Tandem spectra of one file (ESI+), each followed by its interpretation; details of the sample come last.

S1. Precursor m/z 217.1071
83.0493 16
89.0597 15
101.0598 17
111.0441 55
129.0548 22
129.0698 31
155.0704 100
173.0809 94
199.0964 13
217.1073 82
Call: [M+H]+ of C10H16O5; a weak lead is Lactone G (AA-DEG), O=C1CCCCC(=O)OCCOCCO1 or something close to it. Confidence 0.61. Retention time: 17 s.
Structure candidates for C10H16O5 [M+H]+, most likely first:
Lactone G (AA-DEG), O=C1CCCCC(=O)OCCOCCO1, p=0.38
something else, p=0.62
Annotated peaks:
217.1073 C10H17O5+ (precursor)
199.0964 C10H15O4+ loss of H2O
173.0809 C8H13O4+ loss of C2H4O
155.0704 C8H11O3+ loss of C2H6O2
129.0548 C6H9O3+ loss of C4H8O2
111.0441 C6H7O2+
101.0598 C5H9O2+
89.0597 C4H9O2+
83.0493 C5H7O+

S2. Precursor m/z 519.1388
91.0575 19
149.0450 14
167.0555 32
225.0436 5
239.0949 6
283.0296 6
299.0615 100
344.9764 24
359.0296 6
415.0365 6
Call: Likely siloxane background ion. Confidence 0.95. Retention time: 19 s.

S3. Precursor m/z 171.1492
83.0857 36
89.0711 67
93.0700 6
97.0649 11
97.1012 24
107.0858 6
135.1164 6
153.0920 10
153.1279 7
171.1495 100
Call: Ion C9H19N2O+, likely [M+H]+ of C9H18N2O; structure open. Confidence 0.87. Retention time: 17 s.
Structure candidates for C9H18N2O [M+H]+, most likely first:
3-Cyclohexyl-1,1-dimethylurea, CN(C)C(=O)NC1CCCCC1, p=0.24
1-Cyclohexyl-3-ethylurea, CCNC(=O)NC1CCCCC1, p=0.05
something else, p=0.71
Annotated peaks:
171.1495 C9H19N2O+ (precursor)
107.0858 C8H11+ loss of CH8N2O
97.1012 C7H13+ loss of C2H6N2O
97.0649 C6H9O+ loss of C3H10N2
93.0700 C7H9+ loss of C2H10N2O
89.0711 C3H9N2O+ loss of C6H10
83.0857 C6H11+ loss of C3H8N2O

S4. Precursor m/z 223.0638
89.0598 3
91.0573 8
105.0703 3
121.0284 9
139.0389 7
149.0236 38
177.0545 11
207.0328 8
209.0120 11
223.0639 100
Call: Likely calcium adduct ion: CaC10H15O3+. Confidence 0.57. Retention time: 28 s.

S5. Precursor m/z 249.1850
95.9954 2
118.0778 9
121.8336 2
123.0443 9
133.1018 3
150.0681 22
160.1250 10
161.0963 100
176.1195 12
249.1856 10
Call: Ion C16H25O2+, likely [M+H]+ of C16H24O2; structure open. Confidence 0.84. Retention time: 11 s.
Annotated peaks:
249.1856 C16H25O2+ (precursor)
176.1195 C12H16O+•
161.0963 C11H13O+ loss of C5H12O
160.1250 C12H16+•
150.0681 C9H10O2+•
123.0443 C7H7O2+

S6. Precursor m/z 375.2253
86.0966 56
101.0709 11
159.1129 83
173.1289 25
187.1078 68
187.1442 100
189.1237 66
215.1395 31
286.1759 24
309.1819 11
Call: Ion C16H31N4O6+, likely [M+H]+ of C16H30N4O6; structure open. This scan alone may not settle the call. Confidence 0.77. Retention time: 53 s.
Annotated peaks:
286.1759 C13H24N3O4+ loss of C3H7NO2
215.1395 C10H19N2O3+
189.1237 C8H17N2O3+
187.1442 C9H19N2O2+
187.1078 C8H15N2O3+
173.1289 C8H17N2O2+
159.1129 C7H15N2O2+
101.0709 C4H9N2O+
86.0966 C5H12N+

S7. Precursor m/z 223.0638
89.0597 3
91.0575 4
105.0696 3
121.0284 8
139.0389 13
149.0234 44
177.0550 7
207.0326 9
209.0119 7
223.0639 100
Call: Likely calcium adduct ion: CaC10H15O3+. Confidence 0.57. Retention time: 4 s.

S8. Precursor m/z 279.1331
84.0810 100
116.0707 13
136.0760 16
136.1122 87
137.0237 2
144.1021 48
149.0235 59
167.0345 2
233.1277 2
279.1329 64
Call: Ion C14H19N2O4+, likely [M+H]+ of C14H18N2O4; structure open. This scan alone may not settle the call. Confidence 0.72. Retention time: 54 s.
Structure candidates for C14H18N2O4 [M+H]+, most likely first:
tyrosyl-proline, NC(Cc1ccc(O)cc1)C(=O)N1CCCC1C(=O)O, p=0.19
something else, p=0.81
Annotated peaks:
279.1329 C14H19N2O4+ (precursor)
149.0235 C8H5O3+
144.1021 C7H14NO2+
136.1122 C9H14N+
136.0760 C8H10NO+
116.0707 C5H10NO2+
84.0810 C5H10N+

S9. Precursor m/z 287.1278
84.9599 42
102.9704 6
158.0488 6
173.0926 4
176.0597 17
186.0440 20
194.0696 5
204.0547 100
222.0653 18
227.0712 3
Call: Likely calcium adduct ion: CaC11H23N2O4+. Confidence 0.62. Retention time: 53 s.

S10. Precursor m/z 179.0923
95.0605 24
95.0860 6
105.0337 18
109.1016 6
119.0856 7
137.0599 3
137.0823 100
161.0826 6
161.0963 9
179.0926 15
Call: Ion C8H11N4O+, likely [M+H]+ of C8H10N4O; structure open. Confidence 0.88. Retention time: 6 s.
Annotated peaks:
179.0926 C8H11N4O+ (precursor)
161.0826 C8H9N4+ loss of H2O
137.0823 C6H9N4+ loss of C2H2O
95.0605 C5H7N2+ loss of C3H4N2O

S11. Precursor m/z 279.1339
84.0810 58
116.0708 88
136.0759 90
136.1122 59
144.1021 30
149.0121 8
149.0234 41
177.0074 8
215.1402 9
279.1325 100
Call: Ion C14H19N2O4+, likely [M+H]+ of C14H18N2O4; structure open. This scan alone may not settle the call. Confidence 0.80. Retention time: 48 s.
Structure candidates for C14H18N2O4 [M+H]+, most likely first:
tyrosyl-proline, NC(Cc1ccc(O)cc1)C(=O)N1CCCC1C(=O)O, p=0.21
something else, p=0.79
Annotated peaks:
279.1325 C14H19N2O4+ (precursor)
149.0234 C8H5O3+
144.1021 C7H14NO2+
136.1122 C9H14N+
136.0759 C8H10NO+
116.0708 C5H10NO2+
84.0810 C5H10N+

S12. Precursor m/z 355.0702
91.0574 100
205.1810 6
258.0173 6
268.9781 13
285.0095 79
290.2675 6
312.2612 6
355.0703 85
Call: Likely siloxane background ion. Confidence 0.95. Retention time: 10 s.

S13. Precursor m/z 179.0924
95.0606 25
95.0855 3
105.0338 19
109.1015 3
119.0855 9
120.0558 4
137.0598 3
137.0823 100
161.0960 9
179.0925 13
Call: Ion C8H11N4O+, likely [M+H]+ of C8H10N4O; structure open. This scan alone may not settle the call. Confidence 0.81. Retention time: 27 s.
Annotated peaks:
179.0925 C8H11N4O+ (precursor)
137.0823 C6H9N4+ loss of C2H2O
95.0606 C5H7N2+ loss of C3H4N2O

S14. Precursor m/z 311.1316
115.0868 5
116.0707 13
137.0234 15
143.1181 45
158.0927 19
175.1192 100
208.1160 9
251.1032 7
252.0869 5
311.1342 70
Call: Low-mass fragments fit 116.0707 C5H10NO2+, 115.0868 C5H11N2O+. No confident formula. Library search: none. Retention time: 54 s.

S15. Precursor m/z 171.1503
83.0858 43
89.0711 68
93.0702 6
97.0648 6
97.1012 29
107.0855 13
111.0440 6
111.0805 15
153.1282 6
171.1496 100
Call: Ion C9H19N2O+, likely [M+H]+ of C9H18N2O; structure open. Confidence 0.89. Retention time: 11 s.
Annotated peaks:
171.1496 C9H19N2O+ (precursor)
111.0805 C7H11O+ loss of C2H8N2
107.0855 C8H11+ loss of CH8N2O
97.1012 C7H13+ loss of C2H6N2O
97.0648 C6H9O+ loss of C3H10N2
93.0702 C7H9+ loss of C2H10N2O
89.0711 C3H9N2O+ loss of C6H10
83.0858 C6H11+ loss of C3H8N2O

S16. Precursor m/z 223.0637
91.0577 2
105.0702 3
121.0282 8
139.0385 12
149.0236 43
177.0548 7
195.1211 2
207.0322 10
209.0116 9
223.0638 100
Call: Likely calcium adduct ion: CaC10H15O3+. Confidence 0.57. Retention time: 22 s.

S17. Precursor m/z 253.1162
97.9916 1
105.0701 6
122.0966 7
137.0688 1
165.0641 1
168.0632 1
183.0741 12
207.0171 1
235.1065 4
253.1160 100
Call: Tentative composition C10H18N2NaO4+. Confidence 0.87. Retention time: 44 s.
Annotated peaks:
253.1160 C10H18N2NaO4+ (precursor)
235.1065 C10H16N2NaO3+ loss of H2O
183.0741 C6H12N2NaO3+ loss of C4H6O
168.0632 C6H11NNaO3+ loss of C4H7NO
165.0641 C6H10N2NaO2+ loss of C4H8O2
137.0688 C5H10N2NaO+
122.0966 C8H12N+
105.0701 C8H9+

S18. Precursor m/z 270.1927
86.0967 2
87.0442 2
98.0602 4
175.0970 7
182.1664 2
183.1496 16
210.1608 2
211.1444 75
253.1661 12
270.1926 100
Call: [M+H]+ of C12H23N5O2; a weak lead is cyclo(L-Leu-Arg), CC(C)CC1NC(=O)C(CCCNC(=N)N)NC1=O or something close to it. Likely class: Carboxylic acids and derivatives. Confidence 0.51. Retention time: 46 s.
Structure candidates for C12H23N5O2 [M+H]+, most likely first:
cyclo(L-Leu-Arg), CC(C)CC1NC(=O)C(CCCNC(=N)N)NC1=O, p=0.36
CCC(C)C1NC(=O)C(CCCNC(=N)N)NC1=O (in silico), p=0.08
something else, p=0.56
Annotated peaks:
270.1926 C12H24N5O2+ (precursor)
253.1661 C12H21N4O2+ loss of NH3
211.1444 C11H19N2O2+ loss of CH5N3
183.1496 C10H19N2O+ loss of C2H5N3O
175.0970 C9H11N4+ loss of C3H13NO2
98.0602 C5H8NO+

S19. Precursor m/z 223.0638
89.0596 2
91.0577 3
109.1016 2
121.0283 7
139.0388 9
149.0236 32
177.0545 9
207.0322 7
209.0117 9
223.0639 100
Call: Likely calcium adduct ion: CaC10H15O3+. Confidence 0.57. Retention time: 16 s.

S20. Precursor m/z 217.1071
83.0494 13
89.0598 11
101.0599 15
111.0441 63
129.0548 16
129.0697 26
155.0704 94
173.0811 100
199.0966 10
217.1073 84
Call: [M+H]+ of C10H16O5; a weak lead is Lactone G (AA-DEG), O=C1CCCCC(=O)OCCOCCO1 or something close to it. Confidence 0.61. Retention time: 22 s.
Structure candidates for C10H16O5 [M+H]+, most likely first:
Lactone G (AA-DEG), O=C1CCCCC(=O)OCCOCCO1, p=0.38
something else, p=0.62
Annotated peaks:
217.1073 C10H17O5+ (precursor)
199.0966 C10H15O4+ loss of H2O
173.0811 C8H13O4+ loss of C2H4O
155.0704 C8H11O3+ loss of C2H6O2
129.0548 C6H9O3+ loss of C4H8O2
111.0441 C6H7O2+
101.0599 C5H9O2+
89.0598 C4H9O2+
83.0494 C5H7O+

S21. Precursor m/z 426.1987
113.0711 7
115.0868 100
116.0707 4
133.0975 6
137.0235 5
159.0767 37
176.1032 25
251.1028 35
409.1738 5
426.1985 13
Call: Low-mass fragments fit 159.0767 C6H11N2O3+, 115.0868 C5H11N2O+, 113.0711 C5H9N2O+. Tentative formulas, best first: C18H28N5O7+ (score 0.49, explains 94%). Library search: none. Retention time: 50 s.

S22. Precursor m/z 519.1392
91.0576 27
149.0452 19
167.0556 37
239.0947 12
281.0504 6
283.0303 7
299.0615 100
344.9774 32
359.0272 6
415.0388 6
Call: Likely siloxane background ion. Confidence 0.95. Retention time: 24 s.

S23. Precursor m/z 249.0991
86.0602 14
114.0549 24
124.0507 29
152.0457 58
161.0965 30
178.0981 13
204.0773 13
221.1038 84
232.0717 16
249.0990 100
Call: Mass differences fit NH3 to 232.0717, CO to 221.1038, CH3NO to 204.0773. Low-mass fragments fit 114.0549 C5H8NO2+, 86.0602 C4H8NO+. No confident formula. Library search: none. Retention time: 51 s.

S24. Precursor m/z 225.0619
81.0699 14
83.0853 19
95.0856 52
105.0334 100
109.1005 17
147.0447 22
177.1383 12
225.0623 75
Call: Tentative formulas, best first: C8H17O3S2+ (score 0.55, explains 78%). If right, neutral C8H16O3S2, [M+H]+. If C8H17O3S2+: peaks explained: 109.1005 C8H13+, 105.0334 C7H5O+, 95.0856 C7H11+, 83.0853 C6H11+, 81.0699 C6H9+. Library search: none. Retention time: 22 s.

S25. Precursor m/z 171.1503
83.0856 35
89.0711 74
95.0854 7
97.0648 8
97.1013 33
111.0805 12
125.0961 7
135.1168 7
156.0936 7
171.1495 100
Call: Ion C9H19N2O+, likely [M+H]+ of C9H18N2O; structure open. Confidence 0.89. Retention time: 22 s.
Annotated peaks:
171.1495 C9H19N2O+ (precursor)
125.0961 C8H13O+ loss of CH6N2
111.0805 C7H11O+ loss of C2H8N2
97.1013 C7H13+ loss of C2H6N2O
97.0648 C6H9O+ loss of C3H10N2
95.0854 C7H11+ loss of C2H8N2O
89.0711 C3H9N2O+ loss of C6H10
83.0856 C6H11+ loss of C3H8N2O

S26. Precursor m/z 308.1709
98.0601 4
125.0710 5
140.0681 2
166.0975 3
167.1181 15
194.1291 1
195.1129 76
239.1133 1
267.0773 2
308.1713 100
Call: Ion C14H22N5O3+, likely [M+H]+ of C14H21N5O3; structure open. Confidence 0.80. Retention time: 33 s.
Annotated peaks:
308.1713 C14H22N5O3+ (precursor)
195.1129 C10H15N2O2+
167.1181 C9H15N2O+
166.0975 C8H12N3O+
125.0710 C6H9N2O+
98.0601 C5H8NO+

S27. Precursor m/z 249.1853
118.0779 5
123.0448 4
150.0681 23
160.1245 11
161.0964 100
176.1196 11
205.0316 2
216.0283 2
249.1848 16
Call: Ion C16H25O2+, likely [M+H]+ of C16H24O2; structure open. Confidence 0.85. Retention time: 16 s.
Annotated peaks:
249.1848 C16H25O2+ (precursor)
176.1196 C12H16O+•
161.0964 C11H13O+ loss of C5H12O
160.1245 C12H16+•
150.0681 C9H10O2+•

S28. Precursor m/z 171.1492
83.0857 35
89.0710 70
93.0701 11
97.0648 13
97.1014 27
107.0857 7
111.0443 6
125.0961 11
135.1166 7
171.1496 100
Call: Ion C9H19N2O+, likely [M+H]+ of C9H18N2O; structure open. Confidence 0.88. Retention time: 28 s.
Structure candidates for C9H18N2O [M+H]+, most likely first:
3-Cyclohexyl-1,1-dimethylurea, CN(C)C(=O)NC1CCCCC1, p=0.24
1-Cyclohexyl-3-ethylurea, CCNC(=O)NC1CCCCC1, p=0.05
something else, p=0.71
Annotated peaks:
171.1496 C9H19N2O+ (precursor)
125.0961 C8H13O+ loss of CH6N2
107.0857 C8H11+ loss of CH8N2O
97.1014 C7H13+ loss of C2H6N2O
97.0648 C6H9O+ loss of C3H10N2
93.0701 C7H9+ loss of C2H10N2O
89.0710 C3H9N2O+ loss of C6H10
83.0857 C6H11+ loss of C3H8N2O

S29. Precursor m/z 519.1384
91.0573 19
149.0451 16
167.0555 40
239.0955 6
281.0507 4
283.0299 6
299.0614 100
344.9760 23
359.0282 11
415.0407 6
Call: Likely siloxane background ion. Confidence 0.95. Retention time: 10 s.

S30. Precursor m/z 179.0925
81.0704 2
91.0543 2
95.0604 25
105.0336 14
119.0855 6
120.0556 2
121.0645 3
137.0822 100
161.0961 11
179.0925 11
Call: Ion C8H11N4O+, likely [M+H]+ of C8H10N4O; structure open. Confidence 0.88. Retention time: 16 s.
Annotated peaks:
179.0925 C8H11N4O+ (precursor)
137.0822 C6H9N4+ loss of C2H2O
95.0604 C5H7N2+ loss of C3H4N2O

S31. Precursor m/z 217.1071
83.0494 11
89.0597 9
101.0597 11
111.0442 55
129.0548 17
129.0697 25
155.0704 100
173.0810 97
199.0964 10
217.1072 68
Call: [M+H]+ of C10H16O5; a weak lead is Lactone G (AA-DEG), O=C1CCCCC(=O)OCCOCCO1 or something close to it. Confidence 0.61. Retention time: 27 s.
Structure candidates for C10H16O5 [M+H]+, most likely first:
Lactone G (AA-DEG), O=C1CCCCC(=O)OCCOCCO1, p=0.38
something else, p=0.62
Annotated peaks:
217.1072 C10H17O5+ (precursor)
199.0964 C10H15O4+ loss of H2O
173.0810 C8H13O4+ loss of C2H4O
155.0704 C8H11O3+ loss of C2H6O2
129.0548 C6H9O3+ loss of C4H8O2
111.0442 C6H7O2+
101.0597 C5H9O2+
89.0597 C4H9O2+
83.0494 C5H7O+

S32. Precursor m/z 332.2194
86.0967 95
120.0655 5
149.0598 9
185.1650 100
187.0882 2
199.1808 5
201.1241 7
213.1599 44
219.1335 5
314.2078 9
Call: [M+H]+ of C15H29N3O5; a weak lead is Leu-Val-Thr, CC(C)CC(N)C(=O)NC(C(=O)NC(C(=O)O)C(C)O)C(C)C or something close to it. Likely class: Polypeptides. Confidence 0.50. Retention time: 59 s.
Structure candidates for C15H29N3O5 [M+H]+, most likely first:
Leu-Val-Thr, CC(C)CC(N)C(=O)NC(C(=O)NC(C(=O)O)C(C)O)C(C)C, p=0.09
Val-Leu-Thr, CC(C)CC(NC(=O)C(N)C(C)C)C(=O)NC(C(=O)O)C(C)O, p=0.05
Ile-Val-Thr, CCC(C)C(N)C(=O)NC(C(=O)NC(C(=O)O)C(C)O)C(C)C, p=0.04
something else, p=0.82
Annotated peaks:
314.2078 C15H28N3O4+ loss of H2O
219.1335 C9H19N2O4+
213.1599 C11H21N2O2+
201.1241 C9H17N2O3+
199.1808 C11H23N2O+
185.1650 C10H21N2O+
149.0598 C9H9O2+
120.0655 C4H10NO3+
86.0967 C5H12N+

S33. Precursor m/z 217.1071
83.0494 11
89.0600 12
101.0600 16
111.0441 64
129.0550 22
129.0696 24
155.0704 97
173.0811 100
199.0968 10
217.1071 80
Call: [M+H]+ of C10H16O5; a weak lead is Lactone G (AA-DEG), O=C1CCCCC(=O)OCCOCCO1 or something close to it. Confidence 0.61. Retention time: 12 s.
Structure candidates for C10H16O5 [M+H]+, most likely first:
Lactone G (AA-DEG), O=C1CCCCC(=O)OCCOCCO1, p=0.38
something else, p=0.62
Annotated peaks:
217.1071 C10H17O5+ (precursor)
199.0968 C10H15O4+ loss of H2O
173.0811 C8H13O4+ loss of C2H4O
155.0704 C8H11O3+ loss of C2H6O2
129.0550 C6H9O3+ loss of C4H8O2
111.0441 C6H7O2+
101.0600 C5H9O2+
89.0600 C4H9O2+
83.0494 C5H7O+

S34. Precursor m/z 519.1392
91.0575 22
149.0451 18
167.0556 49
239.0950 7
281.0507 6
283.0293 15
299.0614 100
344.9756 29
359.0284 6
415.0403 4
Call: Likely siloxane background ion. Confidence 0.95. Retention time: 4 s.

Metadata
Organism or sample type: Amycolatopsis
Mass spectrometer: Q-Exactive
Preparation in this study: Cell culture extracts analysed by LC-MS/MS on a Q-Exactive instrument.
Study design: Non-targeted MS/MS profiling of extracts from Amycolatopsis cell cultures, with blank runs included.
Method: Q-Exactive LC-MS/MS
Material: cell culture extract
Dataset: Amycolatopsis Extracts
